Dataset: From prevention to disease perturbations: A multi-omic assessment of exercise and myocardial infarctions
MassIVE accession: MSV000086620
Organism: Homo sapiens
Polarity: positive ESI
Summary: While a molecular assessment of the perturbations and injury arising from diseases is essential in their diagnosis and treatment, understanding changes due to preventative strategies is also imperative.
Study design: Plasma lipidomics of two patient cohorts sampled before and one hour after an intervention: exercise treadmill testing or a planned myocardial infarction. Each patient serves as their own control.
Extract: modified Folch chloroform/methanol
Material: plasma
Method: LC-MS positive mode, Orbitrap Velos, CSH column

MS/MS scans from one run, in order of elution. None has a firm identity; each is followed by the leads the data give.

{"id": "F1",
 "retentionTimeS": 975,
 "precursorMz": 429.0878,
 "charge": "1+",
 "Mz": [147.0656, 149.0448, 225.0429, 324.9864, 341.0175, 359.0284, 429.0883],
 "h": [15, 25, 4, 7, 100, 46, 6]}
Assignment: Likely siloxane background ion.

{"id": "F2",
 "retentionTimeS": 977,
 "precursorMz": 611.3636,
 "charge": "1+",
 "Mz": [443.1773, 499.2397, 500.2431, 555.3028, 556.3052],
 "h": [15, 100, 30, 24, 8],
 "assignment": ["C28H28O3P+", "C32H36O3P+", "", "C36H44O3P+ (C4H8 lost)", ""]}
Assignment: Ion formula probably C40H52O3P+.
Structure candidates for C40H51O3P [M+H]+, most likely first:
  10% CC(C)(C)c1ccc(OP(Oc2ccc(-c3ccccc3)cc2)Oc2ccc(C(C)(C)C)cc2C(C)(C)C)c(C(C)(C)C)c1 (in silico)
  90% something else

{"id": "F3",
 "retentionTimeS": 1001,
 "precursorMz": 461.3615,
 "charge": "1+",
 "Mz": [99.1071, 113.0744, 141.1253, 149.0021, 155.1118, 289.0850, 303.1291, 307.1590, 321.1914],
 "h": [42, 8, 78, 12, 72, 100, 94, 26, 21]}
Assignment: Ion formula C29H49O4+; adduct and structure open. A better scan would help confirm this. Much of the strong signal is not assigned to this ion.

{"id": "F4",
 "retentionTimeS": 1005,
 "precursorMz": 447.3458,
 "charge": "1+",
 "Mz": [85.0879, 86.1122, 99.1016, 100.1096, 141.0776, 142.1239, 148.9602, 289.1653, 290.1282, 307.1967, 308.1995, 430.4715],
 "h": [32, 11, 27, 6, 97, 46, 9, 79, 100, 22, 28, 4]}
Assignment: Ion formula probably C28H47O4+. A better scan would help confirm this. Much of the strong signal is not assigned to this ion.

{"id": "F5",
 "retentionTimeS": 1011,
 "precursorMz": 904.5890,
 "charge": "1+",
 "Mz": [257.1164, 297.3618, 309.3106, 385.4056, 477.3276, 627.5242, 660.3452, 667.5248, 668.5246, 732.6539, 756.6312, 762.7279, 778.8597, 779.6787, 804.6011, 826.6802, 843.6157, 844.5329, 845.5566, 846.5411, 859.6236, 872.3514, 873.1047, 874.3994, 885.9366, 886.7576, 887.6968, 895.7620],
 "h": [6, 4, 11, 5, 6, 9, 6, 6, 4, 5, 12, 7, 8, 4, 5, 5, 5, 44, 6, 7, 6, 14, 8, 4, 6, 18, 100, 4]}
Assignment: Ion formula probably C47H87NO13P+. Much of the strong signal is not assigned to this ion.

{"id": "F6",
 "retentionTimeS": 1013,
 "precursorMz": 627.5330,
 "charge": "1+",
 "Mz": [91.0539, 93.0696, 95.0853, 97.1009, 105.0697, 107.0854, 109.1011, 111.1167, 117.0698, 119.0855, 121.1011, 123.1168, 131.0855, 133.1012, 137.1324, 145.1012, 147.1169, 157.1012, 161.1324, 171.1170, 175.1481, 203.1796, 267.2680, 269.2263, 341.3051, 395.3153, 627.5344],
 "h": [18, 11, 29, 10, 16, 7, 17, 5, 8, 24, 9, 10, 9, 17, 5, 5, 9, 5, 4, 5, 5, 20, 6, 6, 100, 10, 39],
 "assignment": ["C7H7+", "C7H9+", "C7H11+", "C7H13+", "C8H9+", "C8H11+", "C8H13+", "C8H15+", "C9H9+", "C9H11+", "C9H13+", "C9H15+", "C10H11+", "C10H13+", "C10H17+", "C11H13+", "C11H15+", "C12H13+", "C12H17+", "C13H15+", "C13H19+", "C15H23+", "C18H35O+", "C20H29+", "C21H41O3+", "C24H43O4+", "C41H71O4+ (precursor)"]}
Assignment: Ion formula probably C41H71O4+.

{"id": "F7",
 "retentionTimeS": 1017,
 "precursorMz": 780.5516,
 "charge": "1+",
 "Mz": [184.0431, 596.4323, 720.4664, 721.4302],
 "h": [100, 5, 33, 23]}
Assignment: Ion formula probably C44H79NO8P+.

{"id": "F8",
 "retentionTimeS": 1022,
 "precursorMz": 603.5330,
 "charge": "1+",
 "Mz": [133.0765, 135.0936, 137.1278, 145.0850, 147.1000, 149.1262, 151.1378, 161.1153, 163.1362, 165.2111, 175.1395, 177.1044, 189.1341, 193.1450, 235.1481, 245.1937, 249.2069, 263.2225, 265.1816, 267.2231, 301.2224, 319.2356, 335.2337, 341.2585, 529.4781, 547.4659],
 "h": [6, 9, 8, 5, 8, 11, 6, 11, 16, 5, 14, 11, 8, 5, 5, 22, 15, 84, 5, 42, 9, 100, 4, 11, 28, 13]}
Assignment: Ion formula C39H71O4+; adduct and structure open. A better scan would help confirm this.

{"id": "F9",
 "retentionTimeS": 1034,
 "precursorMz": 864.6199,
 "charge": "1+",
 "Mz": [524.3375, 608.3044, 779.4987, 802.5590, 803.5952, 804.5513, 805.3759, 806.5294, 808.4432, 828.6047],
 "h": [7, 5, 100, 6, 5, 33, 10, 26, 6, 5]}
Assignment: Ion formula probably C46H90NO11S+. A better scan would help confirm this. Much of the strong signal is not assigned to this ion.

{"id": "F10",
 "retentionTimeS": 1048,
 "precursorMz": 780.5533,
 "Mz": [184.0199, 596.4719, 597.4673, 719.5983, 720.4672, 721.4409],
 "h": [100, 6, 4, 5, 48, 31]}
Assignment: Ion formula probably C44H79NO8P+.

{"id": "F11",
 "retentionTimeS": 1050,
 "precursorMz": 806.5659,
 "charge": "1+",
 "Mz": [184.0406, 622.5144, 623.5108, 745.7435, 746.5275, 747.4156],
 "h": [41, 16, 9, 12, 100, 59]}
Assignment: Ion formula probably C46H81NO8P+.

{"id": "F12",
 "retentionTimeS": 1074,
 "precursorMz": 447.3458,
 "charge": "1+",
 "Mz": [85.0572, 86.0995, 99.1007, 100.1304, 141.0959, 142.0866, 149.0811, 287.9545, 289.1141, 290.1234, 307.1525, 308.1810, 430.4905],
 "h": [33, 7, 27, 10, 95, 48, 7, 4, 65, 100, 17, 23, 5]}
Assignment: Ion formula probably C28H47O4+. A better scan would help confirm this. Much of the strong signal is not assigned to this ion.

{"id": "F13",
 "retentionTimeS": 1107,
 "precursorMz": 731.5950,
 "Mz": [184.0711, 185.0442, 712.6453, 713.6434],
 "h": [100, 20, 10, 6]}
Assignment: Ion formula probably C41H82N2O6P+. What was isolated is the M+2 isotope of that ion.

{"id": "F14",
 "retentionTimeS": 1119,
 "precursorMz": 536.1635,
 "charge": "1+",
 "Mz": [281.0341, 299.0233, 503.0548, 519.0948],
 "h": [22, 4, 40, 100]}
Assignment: Likely siloxane background ion. A better scan would help confirm this.

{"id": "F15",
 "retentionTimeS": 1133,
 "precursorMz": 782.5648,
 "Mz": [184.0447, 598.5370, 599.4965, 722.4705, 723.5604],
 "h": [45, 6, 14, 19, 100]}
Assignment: Ion formula probably C44H81NO8P+. A better scan would help confirm this.

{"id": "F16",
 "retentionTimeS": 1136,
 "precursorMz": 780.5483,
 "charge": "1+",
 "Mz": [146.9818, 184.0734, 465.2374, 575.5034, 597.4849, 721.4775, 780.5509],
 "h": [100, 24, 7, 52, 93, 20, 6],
 "assignment": ["C2H5NaO4P+", "", "C23H39NaO6P+", "C37H67O4+", "", "C39H71NaO8P+ (C3H9N lost)", "C42H80NNaO8P+ (precursor)"]}
Assignment: Ion C42H80NNaO8P+, likely [M+Na]+ of C42H80NO8P; structure open.

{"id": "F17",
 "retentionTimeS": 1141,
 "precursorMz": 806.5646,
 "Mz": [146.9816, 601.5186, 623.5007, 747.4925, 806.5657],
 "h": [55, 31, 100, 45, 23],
 "assignment": ["C2H5NaO4P+", "", "", "C41H73NaO8P+ (C3H9N lost)", "C44H82NNaO8P+ (precursor)"]}
Assignment: Ion formula probably C44H82NNaO8P+.

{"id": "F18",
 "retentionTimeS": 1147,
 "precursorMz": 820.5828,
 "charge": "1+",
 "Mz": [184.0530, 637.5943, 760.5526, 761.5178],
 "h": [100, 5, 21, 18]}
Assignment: Ion formula probably C47H83NO8P+. A better scan would help confirm this.

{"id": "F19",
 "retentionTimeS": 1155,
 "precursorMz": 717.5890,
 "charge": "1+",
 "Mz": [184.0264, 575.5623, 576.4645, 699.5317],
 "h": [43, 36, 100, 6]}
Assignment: Ion formula probably C40H82N2O6P+.
